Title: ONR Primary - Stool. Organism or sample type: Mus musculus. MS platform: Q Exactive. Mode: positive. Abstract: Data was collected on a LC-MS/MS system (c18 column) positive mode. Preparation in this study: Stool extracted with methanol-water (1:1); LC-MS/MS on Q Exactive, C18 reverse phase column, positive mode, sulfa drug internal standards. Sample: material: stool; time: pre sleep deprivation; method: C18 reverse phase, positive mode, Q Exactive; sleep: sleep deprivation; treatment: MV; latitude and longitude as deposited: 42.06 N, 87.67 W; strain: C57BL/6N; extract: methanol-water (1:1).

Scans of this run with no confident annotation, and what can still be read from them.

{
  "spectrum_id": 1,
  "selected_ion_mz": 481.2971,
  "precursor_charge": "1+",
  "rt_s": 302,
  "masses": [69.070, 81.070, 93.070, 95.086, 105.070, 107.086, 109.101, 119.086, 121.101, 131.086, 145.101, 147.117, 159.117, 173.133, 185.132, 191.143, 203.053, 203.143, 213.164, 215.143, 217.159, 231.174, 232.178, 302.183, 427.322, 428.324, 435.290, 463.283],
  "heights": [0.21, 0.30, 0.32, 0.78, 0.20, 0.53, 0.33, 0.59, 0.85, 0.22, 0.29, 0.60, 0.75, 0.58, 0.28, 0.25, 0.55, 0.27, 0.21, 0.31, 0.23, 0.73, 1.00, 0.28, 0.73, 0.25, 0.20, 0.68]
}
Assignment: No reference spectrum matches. No formula scored well. Low-mass fragments fit 173.133 C13H17+, 159.117 C12H15+, 147.117 C11H15+, 145.101 C11H13+, 131.086 C10H11+, 121.101 C9H13+, 119.086 C9H11+, 109.101 C8H13+, 107.086 C8H11+, 105.070 C8H9+, 95.086 C7H11+, 93.070 C7H9+, 81.070 C6H9+, 69.070 C5H9+.

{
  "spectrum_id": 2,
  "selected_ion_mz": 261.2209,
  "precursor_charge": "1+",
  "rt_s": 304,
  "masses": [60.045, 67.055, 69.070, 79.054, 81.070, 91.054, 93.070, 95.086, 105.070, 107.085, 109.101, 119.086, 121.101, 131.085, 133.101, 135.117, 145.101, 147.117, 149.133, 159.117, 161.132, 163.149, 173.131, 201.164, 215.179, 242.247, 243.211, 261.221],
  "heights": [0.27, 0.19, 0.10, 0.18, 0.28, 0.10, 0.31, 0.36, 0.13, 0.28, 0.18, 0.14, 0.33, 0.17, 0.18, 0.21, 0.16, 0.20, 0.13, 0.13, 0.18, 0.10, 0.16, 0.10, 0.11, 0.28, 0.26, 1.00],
  "ion": ["", "C5H7+", "C5H9+", "C6H7+", "C6H9+", "C7H7+", "C7H9+", "C7H11+", "C8H9+", "C8H11+", "C8H13+", "C9H11+", "C9H13+", "C10H11+", "C10H13+", "C10H15+", "C11H13+", "C11H15+", "C11H17+", "C12H15+", "C12H17+", "C12H19+ loss of C6H10O", "", "C15H21+ loss of C3H8O", "C16H23+ loss of C2H6O", "", "C18H27+ loss of H2O", "C18H29O+ (precursor)"]
}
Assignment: Tentatively the lipid FA 18:3 (C18H30O2, [M+H-H2O]+). Confidence 0.52.

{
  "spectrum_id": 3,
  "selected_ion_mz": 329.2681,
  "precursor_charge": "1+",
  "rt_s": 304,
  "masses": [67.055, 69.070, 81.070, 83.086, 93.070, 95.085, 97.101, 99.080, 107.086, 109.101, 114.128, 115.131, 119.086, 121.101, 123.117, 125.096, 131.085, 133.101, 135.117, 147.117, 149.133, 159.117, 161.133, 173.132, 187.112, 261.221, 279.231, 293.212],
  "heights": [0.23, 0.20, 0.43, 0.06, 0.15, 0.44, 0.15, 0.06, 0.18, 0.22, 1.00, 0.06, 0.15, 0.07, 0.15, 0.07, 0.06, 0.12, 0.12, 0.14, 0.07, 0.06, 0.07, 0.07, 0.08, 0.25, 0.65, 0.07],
  "ion": ["C5H7+", "C5H9+", "C6H9+", "C6H11+", "C7H9+", "C7H11+", "C7H13+", "C6H11O+", "C8H11+", "C8H13+", "", "", "C9H11+", "C9H13+", "C9H15+", "C8H13O+", "C10H11+", "C10H13+", "C10H15+", "C11H15+", "C11H17+", "C12H15+", "C12H17+", "C13H17+", "", "C18H29O+ loss of CH8O3", "C18H31O2+ loss of CH6O2", ""]
}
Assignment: Ion C19H37O4+, likely [M+H]+ of C19H36O4; structure open. Confidence 0.83.

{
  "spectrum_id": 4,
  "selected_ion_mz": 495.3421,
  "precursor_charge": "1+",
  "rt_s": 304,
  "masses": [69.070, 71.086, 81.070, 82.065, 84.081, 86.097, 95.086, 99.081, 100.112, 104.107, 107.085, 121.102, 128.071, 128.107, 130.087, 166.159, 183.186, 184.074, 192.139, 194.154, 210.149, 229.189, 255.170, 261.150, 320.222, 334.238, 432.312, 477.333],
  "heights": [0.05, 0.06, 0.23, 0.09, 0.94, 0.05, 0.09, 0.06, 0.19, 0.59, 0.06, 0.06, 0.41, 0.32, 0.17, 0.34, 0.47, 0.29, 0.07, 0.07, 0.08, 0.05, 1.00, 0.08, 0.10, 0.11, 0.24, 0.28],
  "ion": ["C5H9+", "C5H11+", "C6H9+", "C5H8N+", "C5H10N+", "C5H12N+", "C7H11+", "C6H11O+", "C6H14N+", "C5H14NO+", "C8H11+", "C9H13+", "C6H10NO2+", "C7H14NO+", "C6H12NO2+", "C11H20N+", "C11H23N2+", "C9H12O4+•", "C12H18NO+", "C12H20NO+", "C12H20NO2+", "", "C13H23N2O3+", "C16H21O3+", "C19H30NO3+", "C20H32NO3+", "C26H42NO4+ loss of CH5NO2", "C27H45N2O5+ loss of H2O"]
}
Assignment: Best ion formula, uncertain: C27H47N2O6+. Confidence 0.72.

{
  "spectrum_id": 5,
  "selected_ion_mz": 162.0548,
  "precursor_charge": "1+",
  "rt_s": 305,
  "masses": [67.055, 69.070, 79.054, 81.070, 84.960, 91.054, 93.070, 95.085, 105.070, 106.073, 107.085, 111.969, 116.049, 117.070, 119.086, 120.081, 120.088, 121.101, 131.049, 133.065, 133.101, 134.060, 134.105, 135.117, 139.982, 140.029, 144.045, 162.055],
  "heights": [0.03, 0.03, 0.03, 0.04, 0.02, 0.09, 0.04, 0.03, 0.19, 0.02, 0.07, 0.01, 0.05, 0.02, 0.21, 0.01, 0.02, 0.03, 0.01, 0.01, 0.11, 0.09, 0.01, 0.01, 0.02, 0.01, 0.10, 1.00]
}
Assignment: Ion C9H8NO2+, likely [M+H]+ of C9H7NO2; structure open.

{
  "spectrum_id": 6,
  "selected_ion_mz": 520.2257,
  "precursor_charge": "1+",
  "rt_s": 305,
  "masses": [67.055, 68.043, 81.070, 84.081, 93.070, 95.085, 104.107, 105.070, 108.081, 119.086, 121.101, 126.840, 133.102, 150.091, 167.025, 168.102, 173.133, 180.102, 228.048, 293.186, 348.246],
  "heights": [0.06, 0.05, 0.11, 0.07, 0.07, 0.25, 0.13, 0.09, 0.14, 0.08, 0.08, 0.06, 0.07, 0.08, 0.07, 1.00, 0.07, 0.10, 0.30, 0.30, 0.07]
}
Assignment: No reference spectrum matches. Formula candidates: C29H34N3O4S+, score 0.08. Low-mass fragments fit 173.133 C13H17+, 133.102 C10H13+, 121.101 C9H13+, 119.086 C9H11+, 108.081 C7H10N+, 105.070 C8H9+, 104.107 C5H14NO+, 95.085 C7H11+, 93.070 C7H9+, 84.081 C5H10N+, 81.070 C6H9+, 67.055 C5H7+.

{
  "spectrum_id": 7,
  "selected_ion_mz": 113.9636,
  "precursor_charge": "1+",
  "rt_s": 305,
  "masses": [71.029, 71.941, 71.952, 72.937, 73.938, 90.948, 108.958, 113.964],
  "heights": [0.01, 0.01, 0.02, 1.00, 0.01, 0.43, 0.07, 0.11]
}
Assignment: Probably not a sample metabolite as such: iron adduct ion, FeC2H4NO+. Confidence 0.97.

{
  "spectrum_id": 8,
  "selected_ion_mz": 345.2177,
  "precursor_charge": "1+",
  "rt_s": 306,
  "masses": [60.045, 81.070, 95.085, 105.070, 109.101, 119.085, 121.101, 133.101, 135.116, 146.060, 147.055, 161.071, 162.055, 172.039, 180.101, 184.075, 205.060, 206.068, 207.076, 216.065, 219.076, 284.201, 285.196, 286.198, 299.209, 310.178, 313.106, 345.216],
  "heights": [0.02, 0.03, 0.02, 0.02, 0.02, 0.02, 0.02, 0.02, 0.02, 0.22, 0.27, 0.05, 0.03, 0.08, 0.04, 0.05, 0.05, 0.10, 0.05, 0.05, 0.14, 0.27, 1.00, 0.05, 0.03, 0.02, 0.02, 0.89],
  "ion": ["", "", "", "", "", "", "", "", "", "C9H8NO+", "C8H7N2O+", "C9H9N2O+", "", "C10H6NO2+", "", "C12H10NO+", "C10H9N2O3+", "", "C10H11N2O3+", "C12H10NO3+", "C11H11N2O3+", "C19H26NO+ loss of CH3NO2", "C18H25N2O+ loss of C2H4O2", "", "", "", "", "C20H29N2O3+ (precursor)"]
}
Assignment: Ion C20H29N2O3+, likely [M+H]+ of C20H28N2O3; structure open. Confidence 0.84.

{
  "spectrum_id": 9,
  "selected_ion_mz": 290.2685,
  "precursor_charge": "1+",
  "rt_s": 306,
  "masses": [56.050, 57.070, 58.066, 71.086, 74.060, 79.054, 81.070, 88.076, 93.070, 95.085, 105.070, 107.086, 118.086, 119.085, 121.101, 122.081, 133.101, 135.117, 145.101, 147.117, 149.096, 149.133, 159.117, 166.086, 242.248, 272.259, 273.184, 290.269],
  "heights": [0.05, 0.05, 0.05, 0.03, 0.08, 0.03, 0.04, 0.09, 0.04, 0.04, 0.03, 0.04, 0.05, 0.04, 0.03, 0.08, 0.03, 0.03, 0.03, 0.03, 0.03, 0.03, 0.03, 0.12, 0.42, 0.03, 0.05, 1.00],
  "ion": ["C3H6N+", "C4H9+", "C3H8N+", "C5H11+", "C3H8NO+", "C6H7+", "C6H9+", "C4H10NO+", "C7H9+", "C7H11+", "C8H9+", "C8H11+", "C5H12NO2+", "C9H11+", "C9H13+", "C4H12NO3+", "C10H13+", "C10H15+", "", "C11H15+", "", "C11H17+", "", "", "C15H32NO+ loss of CH4O2", "C16H34NO2+ loss of H2O", "", "C16H36NO3+ (precursor)"]
}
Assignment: Best ion formula, uncertain: C16H36NO3+. Confidence 0.84.
Chance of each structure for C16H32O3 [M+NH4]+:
- 0.07 16-hydroxypalmitic acid, O=C(O)CCCCCCCCCCCCCCCO
- 0.04 hydroxyhexadecanoate, CCCCCCCCCCCCCCC(O)C(=O)O
- 0.89 not listed

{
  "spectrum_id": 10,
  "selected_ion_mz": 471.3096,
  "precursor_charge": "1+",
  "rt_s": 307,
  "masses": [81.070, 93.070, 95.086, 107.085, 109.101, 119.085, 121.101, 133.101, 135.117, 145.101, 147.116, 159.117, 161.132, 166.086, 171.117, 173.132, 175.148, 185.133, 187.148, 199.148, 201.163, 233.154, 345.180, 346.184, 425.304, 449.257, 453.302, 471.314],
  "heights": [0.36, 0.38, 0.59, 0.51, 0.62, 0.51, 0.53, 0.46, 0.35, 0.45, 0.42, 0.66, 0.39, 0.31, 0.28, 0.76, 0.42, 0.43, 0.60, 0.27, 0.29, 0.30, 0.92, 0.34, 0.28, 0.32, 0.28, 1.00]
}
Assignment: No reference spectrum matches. No formula scored well. Mass differences fit CH2O2 to 425.304. Low-mass fragments fit 173.132 C13H17+, 171.117 C13H15+, 161.132 C12H17+, 159.117 C12H15+, 147.116 C11H15+, 145.101 C11H13+, 135.117 C10H15+, 133.101 C10H13+, 121.101 C9H13+, 119.085 C9H11+, 109.101 C8H13+, 107.085 C8H11+, 95.086 C7H11+, 93.070 C7H9+, 81.070 C6H9+.

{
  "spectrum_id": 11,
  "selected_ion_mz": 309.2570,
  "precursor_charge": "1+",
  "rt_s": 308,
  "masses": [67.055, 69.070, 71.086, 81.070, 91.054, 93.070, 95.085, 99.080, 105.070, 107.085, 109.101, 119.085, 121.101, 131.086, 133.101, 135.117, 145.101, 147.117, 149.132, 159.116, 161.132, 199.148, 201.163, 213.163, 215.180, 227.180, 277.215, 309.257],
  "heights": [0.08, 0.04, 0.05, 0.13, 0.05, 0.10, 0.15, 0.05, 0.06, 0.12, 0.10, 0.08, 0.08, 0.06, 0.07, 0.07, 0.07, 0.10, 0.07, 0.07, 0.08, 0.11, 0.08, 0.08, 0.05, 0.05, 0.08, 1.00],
  "ion": ["C5H7+", "C5H9+", "C5H11+", "C6H9+", "C7H7+", "C7H9+", "C7H11+", "", "C8H9+", "C8H11+", "C8H13+", "C9H11+", "C9H13+", "C10H11+", "C10H13+", "C10H15+", "C11H13+", "C11H15+", "C11H17+", "C12H15+", "C12H17+", "C15H19+", "C15H21+", "C16H21+ loss of C7H12", "C16H23+ loss of C7H10", "C17H23+ loss of C6H10", "", "C23H33+ (precursor)"]
}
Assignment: Best ion formula, uncertain: C23H33+. This scan alone may not settle the call. Confidence 0.65.

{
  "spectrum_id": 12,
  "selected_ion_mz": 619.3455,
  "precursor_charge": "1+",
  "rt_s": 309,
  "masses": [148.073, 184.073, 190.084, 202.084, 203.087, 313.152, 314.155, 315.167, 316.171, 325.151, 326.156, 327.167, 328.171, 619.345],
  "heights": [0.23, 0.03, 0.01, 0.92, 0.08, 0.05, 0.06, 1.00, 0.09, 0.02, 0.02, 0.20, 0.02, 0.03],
  "ion": ["C7H11NNaO+", "", "", "C10H13NNaO2+", "", "", "C22H20NO+", "", "", "", "", "", "", "C33H48N4NaO6+ (precursor)"]
}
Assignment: [M+Na]+ of C33H48N4O6, probably Stercobilinogen, CCC1C(=O)NC(Cc2[nH]c(Cc3[nH]c(CC4NC(=O)C(C)C4CC)c(C)c3CCC(=O)O)c(CCC(=O)O)c2C)C1C. Confidence 0.77.
Chance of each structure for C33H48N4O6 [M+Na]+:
- 0.77 Stercobilinogen, CCC1C(=O)NC(Cc2[nH]c(Cc3[nH]c(CC4NC(=O)C(C)C4CC)c(C)c3CCC(=O)O)c(CCC(=O)O)c2C)C1C
- 0.23 not listed

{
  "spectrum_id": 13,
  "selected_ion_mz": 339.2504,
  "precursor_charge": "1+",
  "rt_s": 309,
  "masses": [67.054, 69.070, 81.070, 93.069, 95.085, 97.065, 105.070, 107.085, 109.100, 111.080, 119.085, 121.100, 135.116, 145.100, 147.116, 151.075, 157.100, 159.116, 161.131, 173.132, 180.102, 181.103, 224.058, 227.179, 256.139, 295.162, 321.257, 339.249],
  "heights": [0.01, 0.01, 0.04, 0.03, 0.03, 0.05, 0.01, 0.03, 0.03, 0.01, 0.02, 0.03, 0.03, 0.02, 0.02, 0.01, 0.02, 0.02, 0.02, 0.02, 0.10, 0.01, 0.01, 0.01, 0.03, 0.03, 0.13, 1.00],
  "ion": ["C5H7+", "C5H9+", "C6H9+", "C7H9+", "C7H11+", "C6H9O+", "C8H9+", "C8H11+", "C8H13+", "C7H11O+", "C9H11+", "C9H13+", "C10H15+", "C11H13+", "", "", "", "C12H15+", "", "C13H17+", "", "", "", "", "", "", "", "C18H36NaO4+ (precursor)"]
}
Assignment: Best ion formula, uncertain: C18H36NaO4+. Confidence 0.50.
Chance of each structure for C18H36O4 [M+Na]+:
- 0.11 9,10-Dihydroxystearic acid, CCCCCCCCC(O)C(O)CCCCCCCC(=O)O
- 0.89 not listed

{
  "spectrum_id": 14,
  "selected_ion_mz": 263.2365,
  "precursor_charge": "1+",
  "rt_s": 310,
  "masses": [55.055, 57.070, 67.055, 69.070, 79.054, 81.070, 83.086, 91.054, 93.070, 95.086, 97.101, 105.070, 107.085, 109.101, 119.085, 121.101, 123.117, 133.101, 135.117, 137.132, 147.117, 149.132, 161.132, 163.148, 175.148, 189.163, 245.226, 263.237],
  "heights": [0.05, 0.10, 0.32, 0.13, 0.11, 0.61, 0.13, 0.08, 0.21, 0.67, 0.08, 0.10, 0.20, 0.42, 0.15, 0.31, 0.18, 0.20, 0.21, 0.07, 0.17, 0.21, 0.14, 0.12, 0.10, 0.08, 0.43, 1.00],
  "ion": ["C4H7+", "C4H9+", "C5H7+", "C5H9+", "C6H7+", "C6H9+", "C6H11+", "C7H7+", "C7H9+", "C7H11+", "C7H13+", "C8H9+", "C8H11+", "C8H13+", "C9H11+", "C9H13+", "C9H15+", "C10H13+", "C10H15+", "C10H17+", "C11H15+", "C11H17+", "C12H17+", "C12H19+", "C13H19+ loss of C5H12O", "C14H21+ loss of C4H10O", "C18H29+ loss of H2O", "C18H31O+ (precursor)"]
}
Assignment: Composition C18H31O+; not identified further. Likely class: Fatty Acyls. Confidence 1.00.

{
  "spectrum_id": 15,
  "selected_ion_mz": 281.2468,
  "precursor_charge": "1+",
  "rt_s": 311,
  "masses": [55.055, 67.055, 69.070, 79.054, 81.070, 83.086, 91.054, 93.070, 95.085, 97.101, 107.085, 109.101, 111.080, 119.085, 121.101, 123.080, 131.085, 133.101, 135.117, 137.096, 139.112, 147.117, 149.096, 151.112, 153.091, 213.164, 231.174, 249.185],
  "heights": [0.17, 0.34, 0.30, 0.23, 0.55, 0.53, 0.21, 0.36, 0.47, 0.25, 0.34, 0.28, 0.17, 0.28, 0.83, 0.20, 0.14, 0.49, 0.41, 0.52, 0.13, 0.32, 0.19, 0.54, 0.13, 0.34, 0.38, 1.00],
  "ion": ["C4H7+", "C5H7+", "C5H9+", "C6H7+", "C6H9+", "C6H11+", "C7H7+", "C7H9+", "C7H11+", "C7H13+", "C8H11+", "C8H13+", "C7H11O+", "C9H11+", "C9H13+", "C8H11O+", "C10H11+", "C10H13+", "C10H15+", "C9H13O+", "C9H15O+", "C11H15+", "C10H13O+", "C10H15O+", "C9H13O2+", "", "", ""]
}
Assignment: Composition C18H33O2+; not identified further. Confidence 1.00.
